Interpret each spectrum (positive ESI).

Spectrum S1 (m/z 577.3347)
{"peakList": [[577.3347, 100, "C30H50NaO9+ precursor"], [361.1980, 19], [245.1147, 15, "C13H18NaO3+"], [277.1400, 12], [261.1466, 11, "C14H22NaO3+"], [177.0891, 9, "C9H14NaO2+"], [461.2504, 5, "C24H38NaO7+"], [545.3027, 5], [329.1726, 5, "C18H26NaO4+"], [445.2558, 4, "C24H38NaO6+"], [343.1881, 4, "C19H28NaO4+"], [345.1683, 4, "C18H26NaO5+"], [289.1781, 4, "C16H26NaO3+"], [407.0255, 3], [189.0878, 3], [132.0072, 3], [331.3306, 3], [427.1266, 3], [53.9575, 3]]}
Best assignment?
Best ion formula, uncertain: C30H50NaO9+. (p = 0.73). Observed at 185 s.

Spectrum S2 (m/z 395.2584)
{"peakList": [[395.2581, 100, "C26H35O3+ precursor"], [377.2459, 21], [173.0961, 21, "C12H13O+"], [131.0859, 19, "C10H11+"], [161.0961, 17, "C11H13O+"], [133.1014, 15], [145.1014, 13, "C11H13+"], [157.1013, 12, "C12H13+"], [335.2001, 12, "C23H27O2+ loss of C3H8O"], [233.1542, 12, "C15H21O2+"], [119.0858, 11, "C9H11+"], [143.0859, 11, "C11H11+"], [107.0858, 10, "C8H11+"], [351.2314, 10], [195.1167, 10, "C15H15+"], [353.2109, 9, "C23H29O3+ loss of C3H6"], [159.1169, 9, "C12H15+"], [105.0704, 9, "C8H9+"], [253.1591, 9, "C18H21O+"], [175.1119, 9, "C12H15O+"], [147.1174, 9, "C11H15+"], [121.1012, 8, "C9H13+"]]}
Which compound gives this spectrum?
The ion is C26H35O3+. (p = 0.99). Observed at 197 s.

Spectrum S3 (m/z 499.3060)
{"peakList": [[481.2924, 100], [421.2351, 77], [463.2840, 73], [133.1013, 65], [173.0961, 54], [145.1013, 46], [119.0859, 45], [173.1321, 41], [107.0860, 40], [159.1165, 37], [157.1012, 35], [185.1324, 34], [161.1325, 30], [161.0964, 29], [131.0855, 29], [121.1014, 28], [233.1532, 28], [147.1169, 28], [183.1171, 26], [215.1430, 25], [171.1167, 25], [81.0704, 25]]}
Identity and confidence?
Fragments with one fitting formula: 171.1167 C13H15+, 161.1325 C12H17+, 157.1012 C12H13+, 147.1169 C11H15+, 145.1013 C11H13+, 131.0855 C10H11+, 121.1014 C9H13+, 119.0859 C9H11+, 107.0860 C8H11+, 81.0704 C6H9+. Observed at 202 s.

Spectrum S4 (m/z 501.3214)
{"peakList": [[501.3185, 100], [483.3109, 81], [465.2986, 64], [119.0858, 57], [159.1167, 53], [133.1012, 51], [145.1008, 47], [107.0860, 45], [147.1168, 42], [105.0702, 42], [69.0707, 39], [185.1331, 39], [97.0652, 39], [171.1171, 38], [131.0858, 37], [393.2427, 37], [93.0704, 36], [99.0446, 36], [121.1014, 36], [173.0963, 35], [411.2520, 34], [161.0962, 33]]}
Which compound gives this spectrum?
Mass differences fit H2O to 483.3109. Fragments with one fitting formula: 171.1171 C13H15+, 159.1167 C12H15+, 147.1168 C11H15+, 131.0858 C10H11+, 121.1014 C9H13+, 119.0858 C9H11+, 107.0860 C8H11+, 105.0702 C8H9+, 99.0446 C5H7O2+, 97.0652 C6H9O+, 93.0704 C7H9+, 69.0707 C5H9+. Observed at 186 s.

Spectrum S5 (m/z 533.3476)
{"peakList": [[515.3409, 100], [191.1071, 51, "C12H15O2+"], [133.1015, 51], [173.1329, 49, "C13H17+"], [107.0863, 47, "C8H11+"], [247.1694, 46, "C16H23O2+"], [173.0964, 46, "C12H13O+"], [533.3555, 45], [161.0963, 42, "C11H13O+"], [119.0859, 42, "C9H11+"], [425.2697, 39], [497.3346, 37], [93.0706, 35, "C7H9+"], [351.1966, 33], [145.1012, 28, "C11H13+"], [161.1325, 28, "C12H17+"], [341.2474, 28, "C23H33O2+"], [95.0864, 27, "C7H11+"], [443.2790, 26, "C27H39O5+ loss of C4H10O2"], [157.1014, 26, "C12H13+"], [105.0704, 26, "C8H9+"], [95.0497, 25, "C6H7O+"]]}
Annotation?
The ion is C31H49O7+. (p = 0.98). Observed at 190 s.

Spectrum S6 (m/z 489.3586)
{"peakList": [[489.3586, 100, "C30H49O5+ precursor"], [381.2795, 49], [399.2902, 38, "C26H39O3+ loss of C4H10O2"], [471.3477, 32, "C30H47O4+ loss of H2O"], [121.1018, 29, "C9H13+"], [363.2685, 25], [107.0860, 23, "C8H11+"], [159.1172, 20, "C12H15+"], [133.1015, 20], [135.1172, 19, "C10H15+"], [453.3362, 19, "C30H45O3+ loss of 2 H2O"], [109.1019, 17, "C8H13+"], [119.0864, 16, "C9H11+"], [145.1017, 15, "C11H13+"], [95.0862, 13, "C7H11+"], [161.1328, 13, "C12H17+"], [147.1169, 12, "C11H15+"], [93.0706, 11, "C7H9+"], [187.1487, 11, "C14H19+"], [173.1330, 10, "C13H17+"], [105.0702, 10, "C8H9+"], [81.0707, 10, "C6H9+"]]}
Which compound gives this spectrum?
The ion is C30H49O5+. (p = 1.00). Observed at 203 s.

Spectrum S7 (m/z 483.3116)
{"peakList": [[483.3146, 100, "C30H43O5+ precursor"], [465.2987, 66], [83.0501, 41, "C5H7O+"], [97.0656, 40, "C6H9O+"], [107.0862, 36, "C8H11+"], [133.1017, 36], [139.0756, 33, "C8H11O2+"], [145.1016, 32, "C11H13+"], [157.1015, 31, "C12H13+"], [447.2882, 30], [95.0862, 29, "C7H11+"], [99.0447, 28, "C5H7O2+"], [119.0862, 28, "C9H11+"], [159.0812, 27, "C11H11O+"], [131.0859, 26, "C10H11+"], [171.1177, 25, "C13H15+"], [189.0553, 16, "C11H9O3+"], [183.1171, 15, "C14H15+"], [327.2338, 15, "C22H31O2+"], [161.0972, 14, "C11H13O+"], [243.1384, 13, "C16H19O2+"], [147.1170, 12, "C11H15+"]]}
Annotation?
The ion is C30H43O5+. (p = 0.99). Observed at 208 s.

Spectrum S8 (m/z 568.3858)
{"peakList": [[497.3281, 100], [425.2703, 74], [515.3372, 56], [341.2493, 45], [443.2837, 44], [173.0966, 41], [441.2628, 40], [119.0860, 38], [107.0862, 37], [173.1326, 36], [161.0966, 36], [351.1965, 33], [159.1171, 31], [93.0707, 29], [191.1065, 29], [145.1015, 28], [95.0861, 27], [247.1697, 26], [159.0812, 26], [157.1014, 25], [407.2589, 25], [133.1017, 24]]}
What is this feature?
Fragments with one fitting formula: 173.1326 C13H17+, 159.1171 C12H15+, 157.1014 C12H13+, 145.1015 C11H13+, 119.0860 C9H11+, 107.0862 C8H11+, 95.0861 C7H11+, 93.0707 C7H9+. Observed at 188 s.

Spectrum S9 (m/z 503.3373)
{"peakList": [[379.2632, 100], [107.0859, 39, "C8H11+"], [119.0861, 38, "C9H11+"], [413.2689, 34, "C26H37O4+ loss of C4H10O2"], [185.1324, 34, "C14H17+"], [243.1742, 32, "C17H23O+"], [121.1014, 31, "C9H13+"], [95.0497, 31, "C6H7O+"], [145.1012, 28, "C11H13+"], [503.3354, 27, "C30H47O6+ precursor"], [133.1014, 25], [311.2369, 25, "C22H31O+"], [451.3209, 24], [159.1172, 23, "C12H15+"], [397.2734, 23, "C26H37O3+"], [95.0862, 22, "C7H11+"], [173.1324, 22, "C13H17+"], [81.0706, 22, "C6H9+"], [183.1171, 22, "C14H15+"], [157.1014, 21, "C12H13+"], [93.0705, 20, "C7H9+"], [123.0806, 20, "C8H11O+"]]}
Annotation?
The ion is C30H47O6+. (p = 0.99). Observed at 189 s.

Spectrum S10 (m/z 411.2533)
{"peakList": [[411.2533, 100, "C26H35O4+ precursor"], [393.2416, 50], [369.2444, 30, "C24H33O3+ loss of C2H2O"], [157.1013, 14, "C12H13+"], [133.1011, 13], [143.0856, 12, "C11H11+"], [269.1539, 12, "C18H21O2+"], [161.0957, 12, "C11H13O+"], [107.0859, 11, "C8H11+"], [119.0856, 11, "C9H11+"], [131.0854, 11, "C10H11+"], [351.2323, 10, "C24H31O2+ loss of C2H4O2"], [147.1177, 10, "C11H15+"], [97.1020, 10, "C7H13+"], [83.0862, 10, "C6H11+"], [199.1114, 6, "C14H15O+"], [171.1164, 6], [145.1017, 6, "C11H13+"], [91.0549, 6, "C7H7+"], [375.2318, 6, "C26H31O2+ loss of 2 H2O"], [93.0704, 6, "C7H9+"], [109.0653, 5, "C7H9O+"]]}
Annotation?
The ion is C26H35O4+. (p = 0.99). Observed at 198 s.

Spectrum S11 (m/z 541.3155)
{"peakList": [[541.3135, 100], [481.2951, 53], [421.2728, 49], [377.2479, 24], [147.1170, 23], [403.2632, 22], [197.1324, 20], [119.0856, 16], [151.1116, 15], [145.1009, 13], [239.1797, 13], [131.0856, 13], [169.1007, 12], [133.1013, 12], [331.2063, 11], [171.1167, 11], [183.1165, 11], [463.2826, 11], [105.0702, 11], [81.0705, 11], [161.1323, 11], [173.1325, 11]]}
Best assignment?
Mass differences fit C2H4O2 to 481.2951. Fragments with one fitting formula: 173.1325 C13H17+, 171.1167 C13H15+, 161.1323 C12H17+, 147.1170 C11H15+, 145.1009 C11H13+, 131.0856 C10H11+, 119.0856 C9H11+, 105.0702 C8H9+, 81.0705 C6H9+. Observed at 198 s.

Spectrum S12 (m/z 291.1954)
{"peakList": [[273.1843, 100], [57.0344, 86, "C3H5O+"], [291.1960, 80, "C18H27O3+ precursor"], [91.0548, 65, "C7H7+"], [67.0551, 56, "C5H7+"], [217.1586, 56, "C15H21O+ loss of C3H6O2"], [145.1013, 53, "C11H13+"], [81.0706, 52, "C6H9+"], [119.0858, 50, "C9H11+"], [105.0703, 48, "C8H9+"], [93.0706, 43, "C7H9+"], [117.0703, 41, "C9H9+"], [131.0861, 41, "C10H11+"], [147.0804, 41, "C10H11O+"], [79.0551, 41, "C6H7+"], [135.0804, 34, "C9H11O+"], [157.1018, 33, "C12H13+"], [109.0653, 27, "C7H9O+"], [85.0654, 25, "C5H9O+"], [95.0861, 25, "C7H11+"], [159.1168, 23, "C12H15+"], [129.0703, 22, "C10H9+"]]}
Identity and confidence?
The ion is C18H27O3+. (p = 1.00). Observed at 192 s.

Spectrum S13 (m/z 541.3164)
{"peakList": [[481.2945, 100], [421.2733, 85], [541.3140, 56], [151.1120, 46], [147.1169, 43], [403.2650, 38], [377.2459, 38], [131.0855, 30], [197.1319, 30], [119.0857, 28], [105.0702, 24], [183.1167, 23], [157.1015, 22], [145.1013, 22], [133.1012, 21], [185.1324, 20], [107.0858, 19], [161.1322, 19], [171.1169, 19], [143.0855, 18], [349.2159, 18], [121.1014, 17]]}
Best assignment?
Formula candidates: C32H45O7+ (86% of fragment height). Under C32H45O7+: main product ions: 481.2945 C30H41O5+, 421.2733 C28H37O3+, 403.2650 C28H35O2+, 349.2159 C24H29O2+, 185.1324 C14H17+, 183.1167 C14H15+, 171.1169 C13H15+, 161.1322 C12H17+, 157.1015 C12H13+, 151.1120 C10H15O+, 147.1169 C11H15+, 145.1013 C11H13+, 143.0855 C11H11+, 131.0855 C10H11+, 121.1014 C9H13+, 119.0857 C9H11+, 107.0858 C8H11+, 105.0702 C8H9+. Observed at 204 s.

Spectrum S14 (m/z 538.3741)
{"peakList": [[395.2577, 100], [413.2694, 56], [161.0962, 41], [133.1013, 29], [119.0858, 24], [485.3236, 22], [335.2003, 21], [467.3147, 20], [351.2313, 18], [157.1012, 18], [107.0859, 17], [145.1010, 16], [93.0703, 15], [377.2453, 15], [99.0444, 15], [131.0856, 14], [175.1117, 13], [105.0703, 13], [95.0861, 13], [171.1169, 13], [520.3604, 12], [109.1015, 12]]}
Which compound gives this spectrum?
Likely formula C30H48O7 ([M+NH4]+, ion C30H52NO7+). Observed at 196 s.

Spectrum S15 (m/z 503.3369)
{"peakList": [[379.2635, 100], [119.0857, 56, "C9H11+"], [107.0859, 48, "C8H11+"], [503.3401, 48, "C30H47O6+ precursor"], [123.0808, 42, "C8H11O+"], [95.0497, 42, "C6H7O+"], [145.1016, 41, "C11H13+"], [133.1015, 38], [159.1172, 38, "C12H15+"], [413.2663, 35], [157.1013, 32, "C12H13+"], [95.0861, 32, "C7H11+"], [147.1171, 31, "C11H15+"], [121.1014, 31, "C9H13+"], [93.0703, 30, "C7H9+"], [183.1167, 29, "C14H15+"], [243.1745, 29, "C17H23O+"], [185.1324, 27, "C14H17+"], [143.0857, 26, "C11H11+"], [201.1274, 26, "C14H17O+"], [485.3269, 26, "C30H45O5+ loss of H2O"], [69.0343, 24, "C4H5O+"]]}
Identity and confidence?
The ion is C30H47O6+. (p = 0.99). Observed at 186 s.

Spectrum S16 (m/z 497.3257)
{"peakList": [[497.3268, 100, "C31H45O5+ precursor"], [479.3149, 39], [139.0755, 38, "C8H11O2+"], [97.0654, 38, "C6H9O+"], [83.0499, 35, "C5H7O+"], [173.0964, 27, "C12H13O+"], [465.3012, 26, "C30H41O4+ loss of CH4O"], [243.1380, 23, "C16H19O2+"], [107.0863, 21, "C8H11+"], [131.0854, 19, "C10H11+"], [135.0808, 18, "C9H11O+"], [119.0856, 17, "C9H11+"], [157.1011, 17, "C12H13+"], [231.1384, 17, "C15H19O2+"], [405.2422, 16], [159.0805, 16, "C11H11O+"], [143.0857, 15, "C11H11+"], [105.0704, 10, "C8H9+"], [133.1013, 10], [95.0862, 10, "C7H11+"], [447.2916, 9, "C30H39O3+ loss of CH6O2"], [145.1008, 9, "C11H13+"]]}
Identity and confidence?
The ion is C31H45O5+. (p = 1.00). Observed at 205 s.

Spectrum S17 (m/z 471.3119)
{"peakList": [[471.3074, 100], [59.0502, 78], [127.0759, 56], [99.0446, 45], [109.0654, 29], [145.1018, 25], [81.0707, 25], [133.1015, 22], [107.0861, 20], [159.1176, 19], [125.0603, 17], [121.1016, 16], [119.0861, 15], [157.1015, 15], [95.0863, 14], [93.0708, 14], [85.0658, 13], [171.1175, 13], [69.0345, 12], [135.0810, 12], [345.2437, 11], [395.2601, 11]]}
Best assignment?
Fragments with one fitting formula: 171.1175 C13H15+, 159.1176 C12H15+, 157.1015 C12H13+, 145.1018 C11H13+, 135.0810 C9H11O+, 127.0759 C7H11O2+, 125.0603 C7H9O2+, 121.1016 C9H13+, 119.0861 C9H11+, 109.0654 C7H9O+, 107.0861 C8H11+, 99.0446 C5H7O2+, 95.0863 C7H11+, 93.0708 C7H9+, 85.0658 C5H9O+, 81.0707 C6H9+. Observed at 212 s.

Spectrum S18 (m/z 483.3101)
{"peakList": [[483.3105, 100, "C30H43O5+ precursor"], [465.3001, 39, "C30H41O4+ loss of H2O"], [105.0704, 20, "C8H9+"], [131.0855, 19, "C10H11+"], [119.0862, 19, "C9H11+"], [107.0859, 12, "C8H11+"], [393.2419, 11], [133.1014, 11], [145.1015, 11, "C11H13+"], [97.0653, 11, "C6H9O+"], [447.2881, 10], [233.1534, 10, "C15H21O2+"], [121.1014, 10, "C9H13+"], [157.1014, 10, "C12H13+"], [411.2531, 10, "C26H35O4+ loss of C4H8O"], [197.1335, 9, "C15H17+"], [143.0859, 8, "C11H11+"], [155.0853, 7, "C12H11+"], [83.0497, 7, "C5H7O+"], [121.0652, 7, "C8H9O+"], [95.0863, 7, "C7H11+"], [109.1020, 7, "C8H13+"]]}
Identity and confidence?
The ion is C30H43O5+. A better scan would help confirm this. (p = 0.95). Observed at 184 s.

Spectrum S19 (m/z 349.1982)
{"peakList": [[349.1985, 100, "C18H30NaO5+ precursor"], [262.1535, 22], [207.0995, 18, "C10H16NaO3+"], [332.1964, 13, "C18H29NaO4+•"], [133.0626, 13, "C7H10NaO+"], [331.1870, 11], [247.1316, 7, "C13H20NaO3+"], [82.0032, 6], [93.0320, 5, "C4H6NaO+"], [243.1371, 4, "C14H20NaO2+"], [203.1045, 3, "C11H16NaO2+"], [85.9388, 3], [110.0978, 3], [209.2576, 3]]}
Annotation?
Likely formula C18H30O5 ([M+Na]+, ion C18H30NaO5+). (p = 0.95). Observed at 205 s.

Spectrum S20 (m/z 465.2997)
{"peakList": [[465.3010, 100, "C30H41O4+ precursor"], [447.2883, 30], [233.1540, 20, "C15H21O2+"], [157.1015, 11, "C12H13+"], [123.0806, 11, "C8H11O+"], [95.0858, 10, "C7H11+"], [91.9441, 10], [197.1318, 9], [183.1175, 8, "C14H15+"], [223.1474, 8], [93.0704, 8, "C7H9+"], [97.0650, 8, "C6H9O+"], [83.0495, 7, "C5H7O+"], [145.1013, 7, "C11H13+"], [259.1702, 7, "C17H23O2+"], [311.2018, 7, "C21H27O2+"], [159.1173, 7, "C12H15+"], [105.0709, 7, "C8H9+"], [143.0856, 7, "C11H11+"], [119.0861, 7, "C9H11+"], [133.1012, 6], [139.0753, 6, "C8H11O2+"]]}
Identity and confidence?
The ion is C30H41O4+. (p = 0.91). Observed at 184 s.

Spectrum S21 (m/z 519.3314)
{"peakList": [[461.2902, 100, "C27H41O6+ loss of C3H6O"], [99.0446, 73, "C5H7O2+"], [133.1013, 28], [327.2306, 26], [459.3091, 24], [145.1015, 23, "C11H13+"], [157.1014, 20, "C12H13+"], [159.1172, 19, "C12H15+"], [519.3341, 19, "C30H47O7+ precursor"], [185.1332, 17, "C14H17+"], [69.0343, 17, "C4H5O+"], [119.0859, 16, "C9H11+"], [425.2691, 16, "C27H37O4+ loss of C3H10O3"], [131.0856, 16, "C10H11+"], [175.1120, 16, "C12H15O+"], [407.2573, 15], [183.1173, 15, "C14H15+"], [59.0501, 14, "C3H7O+"], [81.0705, 13, "C6H9+"], [225.1639, 13, "C17H21+"], [315.2321, 13, "C21H31O2+"], [95.0860, 13, "C7H11+"]]}
Annotation?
Best ion formula, uncertain: C30H47O7+. (p = 0.81). Observed at 201 s.

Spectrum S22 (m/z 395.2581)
{"peakList": [[395.2577, 100, "C26H35O3+ precursor"], [377.2467, 21], [173.0963, 19, "C12H13O+"], [161.0960, 16, "C11H13O+"], [219.1384, 14, "C14H19O2+"], [107.0858, 13, "C8H11+"], [119.0856, 13, "C9H11+"], [159.1172, 11, "C12H15+"], [145.1013, 11, "C11H13+"], [335.2003, 11, "C23H27O2+ loss of C3H8O"], [157.1009, 10, "C12H13+"], [95.0859, 10, "C7H11+"], [93.0703, 10, "C7H9+"], [133.1012, 10], [81.0704, 9, "C6H9+"], [171.1171, 9, "C13H15+"], [175.1116, 9, "C12H15O+"], [249.1642, 9, "C19H21+"], [131.0857, 9, "C10H11+"], [81.0340, 8, "C5H5O+"], [233.1535, 8, "C15H21O2+"], [253.1588, 8, "C18H21O+"]]}
Annotation?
The ion is C26H35O3+. (p = 0.99). Observed at 207 s.

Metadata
Organism: Aglaia simplicifolia
Mass spectrometer: Q Exactive
Material: leaves
Method: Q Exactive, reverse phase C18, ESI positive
Extract: ethyl acetate (100%)
Study: sdiv ecometabolomics toydataset
MassIVE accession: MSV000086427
